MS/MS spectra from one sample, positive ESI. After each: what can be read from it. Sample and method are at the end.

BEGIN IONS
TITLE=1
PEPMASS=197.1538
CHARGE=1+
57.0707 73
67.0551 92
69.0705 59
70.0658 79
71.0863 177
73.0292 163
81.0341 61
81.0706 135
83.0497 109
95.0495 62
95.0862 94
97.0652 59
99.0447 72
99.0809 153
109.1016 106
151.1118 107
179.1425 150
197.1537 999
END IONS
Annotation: The ion at 99.0809 would be the monomer if this is a proton-bound dimer. Small ions: 151.1118 C10H15O+, 109.1016 C8H13+, 99.0809 C6H11O+, 99.0447 C5H7O2+, 97.0652 C6H9O+, 95.0862 C7H11+, 95.0495 C6H7O+, 83.0497 C5H7O+, 81.0706 C6H9+, 81.0341 C5H5O+, 73.0292 C3H5O2+, 69.0705 C5H9+. No confident formula. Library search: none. Eluted at 191 s.

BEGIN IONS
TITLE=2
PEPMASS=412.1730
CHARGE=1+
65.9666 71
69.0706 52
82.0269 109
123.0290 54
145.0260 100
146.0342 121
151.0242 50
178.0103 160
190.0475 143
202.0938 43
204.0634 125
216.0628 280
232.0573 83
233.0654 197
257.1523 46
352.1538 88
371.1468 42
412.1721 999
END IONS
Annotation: Small ions: 69.0706 C5H9+. No confident formula. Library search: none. Eluted at 190 s.

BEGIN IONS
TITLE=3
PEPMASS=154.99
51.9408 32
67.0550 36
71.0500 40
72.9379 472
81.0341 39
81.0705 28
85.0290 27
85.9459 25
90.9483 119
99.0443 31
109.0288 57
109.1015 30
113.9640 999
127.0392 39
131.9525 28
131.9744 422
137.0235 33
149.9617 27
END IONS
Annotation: Reads as inorganic or metal-containing ion. Eluted at 189 s.

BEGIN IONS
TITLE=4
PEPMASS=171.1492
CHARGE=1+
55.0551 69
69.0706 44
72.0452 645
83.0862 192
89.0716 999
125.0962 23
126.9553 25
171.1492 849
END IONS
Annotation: Small ions: 89.0716 C3H9N2O+, 83.0862 C6H11+. No confident formula. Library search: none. Eluted at 188 s.

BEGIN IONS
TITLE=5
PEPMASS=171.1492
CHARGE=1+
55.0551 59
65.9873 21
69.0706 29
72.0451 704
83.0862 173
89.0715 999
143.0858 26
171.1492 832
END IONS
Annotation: Small ions: 89.0715 C3H9N2O+, 83.0862 C6H11+, 72.0451 C3H6NO+. No confident formula. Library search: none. Eluted at 195 s.

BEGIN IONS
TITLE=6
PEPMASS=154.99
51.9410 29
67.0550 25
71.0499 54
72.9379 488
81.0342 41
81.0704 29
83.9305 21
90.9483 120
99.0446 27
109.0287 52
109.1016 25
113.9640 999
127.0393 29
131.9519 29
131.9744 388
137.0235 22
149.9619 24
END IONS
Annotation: Reads as inorganic or metal-containing ion. Eluted at 194 s.

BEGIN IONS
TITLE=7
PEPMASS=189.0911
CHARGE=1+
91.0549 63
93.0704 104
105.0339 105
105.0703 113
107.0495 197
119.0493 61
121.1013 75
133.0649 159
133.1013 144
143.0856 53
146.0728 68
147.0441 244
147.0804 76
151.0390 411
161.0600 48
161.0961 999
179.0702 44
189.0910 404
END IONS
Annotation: Small ions: 143.0856 C11H11+, 133.1013 C10H13+, 133.0649 C9H9O+, 107.0495 C7H7O+, 105.0703 C8H9+, 93.0704 C7H9+, 91.0549 C7H7+. No confident formula. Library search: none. Eluted at 197 s.

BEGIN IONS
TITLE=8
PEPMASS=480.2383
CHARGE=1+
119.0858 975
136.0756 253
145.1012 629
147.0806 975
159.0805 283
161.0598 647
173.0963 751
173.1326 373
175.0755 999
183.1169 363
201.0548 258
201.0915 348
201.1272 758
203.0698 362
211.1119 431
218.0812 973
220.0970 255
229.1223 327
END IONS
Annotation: Small ions: 173.1326 C13H17+, 173.0963 C12H13O+, 159.0805 C11H11O+, 147.0806 C10H11O+, 145.1012 C11H13+, 119.0858 C9H11+. No confident formula. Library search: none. Eluted at 189 s.

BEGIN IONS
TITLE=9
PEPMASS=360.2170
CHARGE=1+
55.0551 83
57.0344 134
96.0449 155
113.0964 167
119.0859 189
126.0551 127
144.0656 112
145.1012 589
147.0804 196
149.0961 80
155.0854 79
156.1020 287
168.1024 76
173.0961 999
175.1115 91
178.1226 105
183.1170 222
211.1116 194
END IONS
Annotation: Small ions: 168.1024 C9H14NO2+, 156.1020 C8H14NO2+, 149.0961 C10H13O+, 147.0804 C10H11O+, 145.1012 C11H13+, 144.0656 C6H10NO3+, 126.0551 C6H8NO2+, 119.0859 C9H11+, 113.0964 C7H13O+, 96.0449 C5H6NO+. No confident formula. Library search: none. Eluted at 192 s.

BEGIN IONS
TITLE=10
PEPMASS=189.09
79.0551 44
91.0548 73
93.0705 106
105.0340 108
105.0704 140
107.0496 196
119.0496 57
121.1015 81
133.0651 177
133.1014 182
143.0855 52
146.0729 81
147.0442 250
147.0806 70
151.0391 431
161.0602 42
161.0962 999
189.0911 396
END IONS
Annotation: Small ions: 161.0962 C11H13O+, 147.0806 C10H11O+, 143.0855 C11H11+, 133.1014 C10H13+, 121.1015 C9H13+, 107.0496 C7H7O+, 105.0704 C8H9+, 93.0705 C7H9+, 91.0548 C7H7+. No confident formula. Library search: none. Eluted at 187 s.

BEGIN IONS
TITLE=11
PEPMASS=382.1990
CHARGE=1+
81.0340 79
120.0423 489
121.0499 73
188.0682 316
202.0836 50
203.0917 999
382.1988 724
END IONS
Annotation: Small ions: 121.0499 C4H9O4+, 81.0340 C5H5O+. No confident formula. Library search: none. Eluted at 196 s.

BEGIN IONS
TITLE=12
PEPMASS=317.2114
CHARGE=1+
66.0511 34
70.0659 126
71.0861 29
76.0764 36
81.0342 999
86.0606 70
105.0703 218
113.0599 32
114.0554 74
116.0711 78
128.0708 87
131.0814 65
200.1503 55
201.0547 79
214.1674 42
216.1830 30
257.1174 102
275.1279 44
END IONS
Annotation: Small ions: 116.0711 C5H10NO2+, 114.0554 C5H8NO2+, 105.0703 C8H9+, 86.0606 C4H8NO+, 81.0342 C5H5O+. No confident formula. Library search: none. Eluted at 194 s.

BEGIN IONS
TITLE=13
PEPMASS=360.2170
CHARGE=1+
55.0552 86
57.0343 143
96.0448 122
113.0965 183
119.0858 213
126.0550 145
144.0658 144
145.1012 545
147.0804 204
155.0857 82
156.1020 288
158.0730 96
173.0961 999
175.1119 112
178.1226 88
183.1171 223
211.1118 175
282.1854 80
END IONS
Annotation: Small ions: 156.1020 C8H14NO2+, 155.0857 C12H11+, 145.1012 C11H13+, 144.0658 C6H10NO3+, 126.0550 C6H8NO2+, 119.0858 C9H11+, 113.0965 C7H13O+, 96.0448 C5H6NO+. No confident formula. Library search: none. Eluted at 195 s.

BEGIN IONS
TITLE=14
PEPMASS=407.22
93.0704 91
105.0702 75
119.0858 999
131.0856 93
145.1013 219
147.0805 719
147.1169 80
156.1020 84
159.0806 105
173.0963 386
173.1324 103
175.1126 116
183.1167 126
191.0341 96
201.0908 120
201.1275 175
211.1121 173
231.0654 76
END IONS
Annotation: Small ions: 173.0963 C12H13O+, 159.0806 C11H11O+, 156.1020 C8H14NO2+, 147.1169 C11H15+, 147.0805 C10H11O+, 145.1013 C11H13+, 131.0856 C10H11+, 119.0858 C9H11+, 105.0702 C8H9+, 93.0704 C7H9+. No confident formula. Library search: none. Eluted at 188 s.

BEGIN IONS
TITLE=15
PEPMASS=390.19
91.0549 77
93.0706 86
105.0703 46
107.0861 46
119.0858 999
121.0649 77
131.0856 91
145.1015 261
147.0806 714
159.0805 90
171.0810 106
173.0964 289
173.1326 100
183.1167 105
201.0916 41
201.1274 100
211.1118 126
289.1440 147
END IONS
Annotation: Small ions: 173.1326 C13H17+, 159.0805 C11H11O+, 147.0806 C10H11O+, 145.1015 C11H13+, 131.0856 C10H11+, 121.0649 C8H9O+, 119.0858 C9H11+, 93.0706 C7H9+, 91.0549 C7H7+. No confident formula. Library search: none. Eluted at 189 s.

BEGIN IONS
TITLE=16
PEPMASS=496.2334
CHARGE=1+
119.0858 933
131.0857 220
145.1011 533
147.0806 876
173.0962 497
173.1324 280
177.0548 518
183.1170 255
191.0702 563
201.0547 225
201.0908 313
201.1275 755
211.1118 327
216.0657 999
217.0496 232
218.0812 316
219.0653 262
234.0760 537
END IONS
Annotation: Small ions: 173.0962 C12H13O+, 147.0806 C10H11O+, 131.0857 C10H11+, 119.0858 C9H11+. No confident formula. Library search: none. Eluted at 193 s.

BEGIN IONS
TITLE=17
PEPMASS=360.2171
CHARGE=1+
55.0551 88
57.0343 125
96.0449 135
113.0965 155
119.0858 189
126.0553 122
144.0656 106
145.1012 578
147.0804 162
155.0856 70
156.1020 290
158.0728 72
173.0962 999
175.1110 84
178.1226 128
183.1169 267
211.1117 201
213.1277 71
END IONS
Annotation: Small ions: 173.0962 C12H13O+, 156.1020 C8H14NO2+, 155.0856 C12H11+, 145.1012 C11H13+, 144.0656 C6H10NO3+, 126.0553 C6H8NO2+, 119.0858 C9H11+, 113.0965 C7H13O+, 96.0449 C5H6NO+. No confident formula. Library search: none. Eluted at 188 s.

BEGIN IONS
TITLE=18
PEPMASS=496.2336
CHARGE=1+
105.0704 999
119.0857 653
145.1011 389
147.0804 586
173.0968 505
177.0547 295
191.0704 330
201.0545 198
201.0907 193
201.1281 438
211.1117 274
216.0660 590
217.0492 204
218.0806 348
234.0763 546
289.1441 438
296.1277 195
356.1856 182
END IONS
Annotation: Small ions: 119.0857 C9H11+, 105.0704 C8H9+. No confident formula. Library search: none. Eluted at 196 s.

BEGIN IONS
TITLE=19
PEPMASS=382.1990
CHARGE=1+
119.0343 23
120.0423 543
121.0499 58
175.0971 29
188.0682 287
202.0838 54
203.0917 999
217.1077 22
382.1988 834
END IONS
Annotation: Small ions: 121.0499 C4H9O4+. No confident formula. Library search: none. Eluted at 188 s.

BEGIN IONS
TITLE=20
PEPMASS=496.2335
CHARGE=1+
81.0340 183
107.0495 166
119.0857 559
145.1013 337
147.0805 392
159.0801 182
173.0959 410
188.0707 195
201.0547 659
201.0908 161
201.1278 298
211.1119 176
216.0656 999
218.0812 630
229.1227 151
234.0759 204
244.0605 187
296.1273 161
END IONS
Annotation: Small ions: 147.0805 C10H11O+, 145.1013 C11H13+, 119.0857 C9H11+, 107.0495 C7H7O+, 81.0340 C5H5O+. No confident formula. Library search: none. Eluted at 189 s.

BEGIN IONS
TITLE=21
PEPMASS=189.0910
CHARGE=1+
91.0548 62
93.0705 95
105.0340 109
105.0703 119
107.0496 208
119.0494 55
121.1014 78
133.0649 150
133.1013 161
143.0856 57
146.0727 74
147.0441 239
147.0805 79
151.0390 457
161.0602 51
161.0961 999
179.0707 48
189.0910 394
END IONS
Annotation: Small ions: 147.0805 C10H11O+, 143.0856 C11H11+, 133.1013 C10H13+, 133.0649 C9H9O+, 107.0496 C7H7O+, 105.0703 C8H9+, 93.0705 C7H9+, 91.0548 C7H7+. No confident formula. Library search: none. Eluted at 193 s.

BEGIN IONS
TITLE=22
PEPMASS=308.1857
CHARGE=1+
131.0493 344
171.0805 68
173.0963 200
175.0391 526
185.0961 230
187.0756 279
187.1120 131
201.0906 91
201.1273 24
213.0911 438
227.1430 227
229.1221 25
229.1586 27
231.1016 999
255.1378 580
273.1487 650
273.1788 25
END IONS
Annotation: Small ions: 173.0963 C12H13O+. No confident formula. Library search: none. Eluted at 187 s.

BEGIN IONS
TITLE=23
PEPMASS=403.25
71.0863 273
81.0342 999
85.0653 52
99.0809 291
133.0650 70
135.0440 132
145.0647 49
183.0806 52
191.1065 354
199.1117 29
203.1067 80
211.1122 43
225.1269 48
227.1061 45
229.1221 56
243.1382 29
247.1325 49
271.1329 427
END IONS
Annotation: Small ions: 99.0809 C6H11O+, 85.0653 C5H9O+, 81.0342 C5H5O+. No confident formula. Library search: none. Eluted at 193 s.

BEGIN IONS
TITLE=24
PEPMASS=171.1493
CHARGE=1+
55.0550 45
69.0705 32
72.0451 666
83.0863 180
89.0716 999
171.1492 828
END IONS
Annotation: Small ions: 89.0716 C3H9N2O+, 83.0863 C6H11+, 72.0451 C3H6NO+. No confident formula. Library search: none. Eluted at 191 s.

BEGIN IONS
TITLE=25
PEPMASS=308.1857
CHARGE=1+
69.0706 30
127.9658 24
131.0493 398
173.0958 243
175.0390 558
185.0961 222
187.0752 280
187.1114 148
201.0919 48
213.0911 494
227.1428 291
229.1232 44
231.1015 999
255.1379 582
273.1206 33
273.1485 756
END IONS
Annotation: Small ions: 131.0493 C9H7O+. No confident formula. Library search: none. Eluted at 190 s.

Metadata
Sample origin: Penicillium sp.
MS platform: Q-Exactive Plus
Preparation in this study: Q-Exactive Plus, data-dependent MS2, positive mode.
Medium: potato dextrose broth, SPE-depleted
Method: Q-Exactive Plus, ddMS2, positive mode
Study: Penicillium sp SPE DepletedMedia
Keywords: Penicillium
